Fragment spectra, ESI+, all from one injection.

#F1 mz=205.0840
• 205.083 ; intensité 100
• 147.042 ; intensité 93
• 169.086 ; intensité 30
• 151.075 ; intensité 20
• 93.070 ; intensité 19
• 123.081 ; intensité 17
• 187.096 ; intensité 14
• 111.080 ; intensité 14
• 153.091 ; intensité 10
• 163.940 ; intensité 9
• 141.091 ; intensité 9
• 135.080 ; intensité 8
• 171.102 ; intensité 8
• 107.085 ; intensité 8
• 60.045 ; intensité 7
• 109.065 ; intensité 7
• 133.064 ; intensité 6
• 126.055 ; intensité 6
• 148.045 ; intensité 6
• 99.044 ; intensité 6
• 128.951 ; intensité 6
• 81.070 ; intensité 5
Best ion formula, uncertain: C10H14NaO3+. Observed at 1.3 min.
Peaks: 81.070 = C6H9+; 93.070 = C7H9+; 99.044 = C5H7O2+; 107.085 = C8H11+ loss of C2H3NaO3; 109.065 = C7H9O+ loss of C3H5NaO2; 111.080 = C7H11O+ loss of C3H3NaO2; 123.081 = C8H11O+ loss of C2H3NaO2; 133.064 = C9H9O+ loss of CH5NaO2; 135.080 = C9H11O+ loss of CH3NaO2; 141.091 = C8H13O2+ loss of C2HNaO; 147.042 = C7H8NaO2+ loss of C3H6O; 151.075 = C9H11O2+ loss of CH3NaO; 153.091 = C9H13O2+ loss of CHNaO; 169.086 = C9H13O3+ loss of CHNa; 205.083 = C10H14NaO3+ precursor
Possible structures for C10H14O3 [M+Na]+ (probability): 2,2,6-trimethyl-7,7a-dihydro-3aH-1,3-benzodioxol-4-one, CC1=CC(=O)C2OC(C)(C)OC2C1, p=5%; 2,2-dimethyl-4,4a,8,8a-tetrahydro-1,3-benzodioxin-5-one, CC1(C)OCC2C(=O)C=CCC2O1, p=4%; 2,2,3a-trimethyl-4,7a-dihydro-1,3-benzodioxol-5-one, CC1(C)OC2C=CC(=O)CC2(C)O1, p=3%; not listed, p=88%

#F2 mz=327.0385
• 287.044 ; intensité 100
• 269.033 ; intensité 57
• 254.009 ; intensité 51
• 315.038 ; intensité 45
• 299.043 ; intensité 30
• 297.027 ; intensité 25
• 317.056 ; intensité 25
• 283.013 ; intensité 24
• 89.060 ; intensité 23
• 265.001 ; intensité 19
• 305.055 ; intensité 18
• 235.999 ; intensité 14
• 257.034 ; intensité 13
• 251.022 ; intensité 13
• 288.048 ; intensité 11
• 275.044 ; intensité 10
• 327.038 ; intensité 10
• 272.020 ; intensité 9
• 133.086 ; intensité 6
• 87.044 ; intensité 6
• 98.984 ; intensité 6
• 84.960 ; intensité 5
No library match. Formula: undetermined. Losses from the precursor: CO to 299.043, CH2O to 297.027. Fragments with one fitting formula: 89.060 C4H9O2+, 87.044 C4H7O2+. Commonly read as 89.060 (polyethylene glycol unit), though other structures fit. Observed at 1.3 min.

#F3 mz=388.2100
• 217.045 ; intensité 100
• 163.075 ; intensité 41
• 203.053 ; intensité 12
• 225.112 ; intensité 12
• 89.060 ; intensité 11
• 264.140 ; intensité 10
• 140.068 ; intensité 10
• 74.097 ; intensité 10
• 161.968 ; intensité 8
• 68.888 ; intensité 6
Best ion formula, uncertain: C22H30NO5+. This scan alone may not settle the call. Observed at 1.3 min.

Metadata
Source: Homo sapiens
Acquired on: Q Exactive
Material: arm skin swab
Method: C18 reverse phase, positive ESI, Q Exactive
Extract: ethanol-water (9:1)
Time: day 6
